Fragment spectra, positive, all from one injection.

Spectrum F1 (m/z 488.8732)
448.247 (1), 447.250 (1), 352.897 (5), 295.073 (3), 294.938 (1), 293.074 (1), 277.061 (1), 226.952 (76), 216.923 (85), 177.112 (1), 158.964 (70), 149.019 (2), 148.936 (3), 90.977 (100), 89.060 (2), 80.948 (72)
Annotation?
Reads as inorganic or metal-containing ion. Retention 460 s.

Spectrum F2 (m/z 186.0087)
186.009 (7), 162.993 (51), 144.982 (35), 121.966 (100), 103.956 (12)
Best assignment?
Reads as inorganic or metal-containing ion. Retention 461 s.

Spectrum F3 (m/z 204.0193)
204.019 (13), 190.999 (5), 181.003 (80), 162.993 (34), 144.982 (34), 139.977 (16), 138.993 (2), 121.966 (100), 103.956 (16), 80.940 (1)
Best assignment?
Reads as metal adduct ion. Retention 461 s.

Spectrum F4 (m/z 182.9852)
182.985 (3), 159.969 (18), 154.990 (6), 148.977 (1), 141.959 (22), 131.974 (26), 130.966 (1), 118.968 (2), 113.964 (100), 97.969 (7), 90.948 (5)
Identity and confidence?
Reads as inorganic or metal-containing ion. Retention 462 s.

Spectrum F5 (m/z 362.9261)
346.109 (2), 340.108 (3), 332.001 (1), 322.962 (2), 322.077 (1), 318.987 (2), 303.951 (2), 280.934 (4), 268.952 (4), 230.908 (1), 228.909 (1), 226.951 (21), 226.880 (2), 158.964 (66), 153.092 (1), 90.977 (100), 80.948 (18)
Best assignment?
Likely salt cluster ion: C5H5O10Na6+. Retention 463 s.

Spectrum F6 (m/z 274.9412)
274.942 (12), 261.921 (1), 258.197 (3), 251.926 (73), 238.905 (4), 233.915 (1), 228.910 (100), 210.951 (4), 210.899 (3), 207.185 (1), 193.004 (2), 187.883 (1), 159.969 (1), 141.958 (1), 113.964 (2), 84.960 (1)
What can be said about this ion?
Reads as inorganic or metal-containing ion. Retention 463 s.

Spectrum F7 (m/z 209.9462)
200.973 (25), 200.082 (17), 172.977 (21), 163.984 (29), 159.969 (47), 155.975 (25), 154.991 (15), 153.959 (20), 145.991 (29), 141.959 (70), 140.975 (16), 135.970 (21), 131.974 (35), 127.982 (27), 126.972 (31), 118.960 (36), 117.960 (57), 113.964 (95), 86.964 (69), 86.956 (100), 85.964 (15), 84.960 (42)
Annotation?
Reads as inorganic or metal-containing ion. Retention 464 s.

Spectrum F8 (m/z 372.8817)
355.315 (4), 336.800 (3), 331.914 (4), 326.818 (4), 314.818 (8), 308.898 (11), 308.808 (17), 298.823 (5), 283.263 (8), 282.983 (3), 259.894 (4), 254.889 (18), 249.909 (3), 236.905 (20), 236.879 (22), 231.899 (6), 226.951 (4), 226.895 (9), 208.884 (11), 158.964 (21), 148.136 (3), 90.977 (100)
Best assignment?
Reads as inorganic or metal-containing ion. Retention 464 s.

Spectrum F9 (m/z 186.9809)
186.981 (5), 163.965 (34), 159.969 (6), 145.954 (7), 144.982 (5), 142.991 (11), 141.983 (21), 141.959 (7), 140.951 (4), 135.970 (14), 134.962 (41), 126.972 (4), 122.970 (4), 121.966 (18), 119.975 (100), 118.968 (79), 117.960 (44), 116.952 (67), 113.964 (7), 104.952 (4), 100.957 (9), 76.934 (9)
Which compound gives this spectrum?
Reads as inorganic or metal-containing ion. Retention 464 s.

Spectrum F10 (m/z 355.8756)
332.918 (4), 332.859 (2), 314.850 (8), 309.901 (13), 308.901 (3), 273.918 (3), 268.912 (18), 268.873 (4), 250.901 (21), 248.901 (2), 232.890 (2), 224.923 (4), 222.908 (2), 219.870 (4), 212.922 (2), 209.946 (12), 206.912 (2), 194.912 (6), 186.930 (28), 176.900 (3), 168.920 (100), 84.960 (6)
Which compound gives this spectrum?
Reads as inorganic or metal-containing ion. Retention 464 s.

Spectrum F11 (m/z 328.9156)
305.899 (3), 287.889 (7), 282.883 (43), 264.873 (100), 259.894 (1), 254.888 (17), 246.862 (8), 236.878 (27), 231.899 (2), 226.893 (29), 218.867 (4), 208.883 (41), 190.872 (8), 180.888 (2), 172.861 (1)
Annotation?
Reads as inorganic or metal-containing ion. Retention 465 s.

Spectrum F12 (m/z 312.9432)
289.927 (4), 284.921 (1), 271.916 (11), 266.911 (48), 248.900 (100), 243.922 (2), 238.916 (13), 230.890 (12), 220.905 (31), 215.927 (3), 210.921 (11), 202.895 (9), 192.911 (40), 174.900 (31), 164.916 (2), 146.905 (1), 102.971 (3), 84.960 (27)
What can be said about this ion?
Reads as inorganic or metal-containing ion. Retention 465 s.

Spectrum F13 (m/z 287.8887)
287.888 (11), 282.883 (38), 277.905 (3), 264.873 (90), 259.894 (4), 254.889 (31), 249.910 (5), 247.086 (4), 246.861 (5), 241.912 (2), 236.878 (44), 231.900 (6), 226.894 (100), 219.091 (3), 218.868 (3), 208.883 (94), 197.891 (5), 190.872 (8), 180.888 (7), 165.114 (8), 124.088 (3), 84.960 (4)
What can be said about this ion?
Reads as inorganic or metal-containing ion. Retention 466 s.

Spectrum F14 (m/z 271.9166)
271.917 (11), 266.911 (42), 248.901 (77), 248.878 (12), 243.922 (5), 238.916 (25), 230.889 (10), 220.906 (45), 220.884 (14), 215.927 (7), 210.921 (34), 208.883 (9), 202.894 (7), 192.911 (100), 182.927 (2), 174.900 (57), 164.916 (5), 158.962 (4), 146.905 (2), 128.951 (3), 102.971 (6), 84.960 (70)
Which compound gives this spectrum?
Reads as inorganic or metal-containing ion. Retention 466 s.

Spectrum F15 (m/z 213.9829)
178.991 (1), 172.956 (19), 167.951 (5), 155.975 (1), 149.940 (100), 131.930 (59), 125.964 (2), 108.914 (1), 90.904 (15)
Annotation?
Reads as inorganic or metal-containing ion. Retention 466 s.

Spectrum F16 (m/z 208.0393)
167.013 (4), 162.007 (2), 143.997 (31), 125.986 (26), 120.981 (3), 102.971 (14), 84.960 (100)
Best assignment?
Likely calcium adduct ion: CaC7H10N3O2+. Retention 466 s.

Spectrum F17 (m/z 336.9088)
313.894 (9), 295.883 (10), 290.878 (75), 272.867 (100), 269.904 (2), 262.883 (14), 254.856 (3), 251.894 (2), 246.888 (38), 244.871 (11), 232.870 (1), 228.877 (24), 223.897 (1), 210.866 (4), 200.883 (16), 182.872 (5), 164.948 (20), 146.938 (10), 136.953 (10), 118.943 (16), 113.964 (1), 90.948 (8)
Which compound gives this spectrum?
Reads as inorganic or metal-containing ion. Retention 466 s.

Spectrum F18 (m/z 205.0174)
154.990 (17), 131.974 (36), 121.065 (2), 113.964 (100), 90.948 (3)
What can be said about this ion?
Reads as inorganic or metal-containing ion. Retention 466 s.

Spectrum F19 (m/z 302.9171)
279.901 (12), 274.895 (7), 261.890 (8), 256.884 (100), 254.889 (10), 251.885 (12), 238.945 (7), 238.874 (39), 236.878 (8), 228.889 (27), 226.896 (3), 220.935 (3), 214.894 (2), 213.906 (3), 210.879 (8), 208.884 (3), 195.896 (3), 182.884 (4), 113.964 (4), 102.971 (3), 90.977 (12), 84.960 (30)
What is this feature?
Reads as inorganic or metal-containing ion. Retention 467 s.

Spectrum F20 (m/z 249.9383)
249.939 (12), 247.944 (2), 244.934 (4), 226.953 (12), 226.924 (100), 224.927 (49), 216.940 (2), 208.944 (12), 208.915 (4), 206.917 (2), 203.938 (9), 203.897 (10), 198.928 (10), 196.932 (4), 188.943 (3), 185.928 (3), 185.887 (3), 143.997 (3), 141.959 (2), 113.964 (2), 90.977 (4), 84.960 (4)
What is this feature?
Reads as inorganic or metal-containing ion. Retention 467 s.

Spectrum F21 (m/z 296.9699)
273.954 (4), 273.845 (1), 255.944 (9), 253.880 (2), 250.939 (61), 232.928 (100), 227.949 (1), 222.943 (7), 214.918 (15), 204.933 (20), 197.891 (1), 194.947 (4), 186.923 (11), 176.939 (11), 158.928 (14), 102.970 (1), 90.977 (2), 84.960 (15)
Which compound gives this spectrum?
Reads as inorganic or metal-containing ion. Retention 468 s.

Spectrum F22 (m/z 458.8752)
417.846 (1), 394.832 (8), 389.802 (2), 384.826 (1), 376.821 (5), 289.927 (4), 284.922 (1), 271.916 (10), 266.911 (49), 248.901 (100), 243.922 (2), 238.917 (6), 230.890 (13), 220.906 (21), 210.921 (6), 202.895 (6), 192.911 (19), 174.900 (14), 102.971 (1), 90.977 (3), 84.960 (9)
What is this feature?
Reads as inorganic or metal-containing ion. Retention 468 s.

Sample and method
Mass spectrometer: Q Exactive
Preparation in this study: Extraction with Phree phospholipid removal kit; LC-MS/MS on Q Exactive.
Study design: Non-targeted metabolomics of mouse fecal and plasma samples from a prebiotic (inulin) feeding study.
Run type: pooled QC
Data set: Plasma and Fecal Samples
Repository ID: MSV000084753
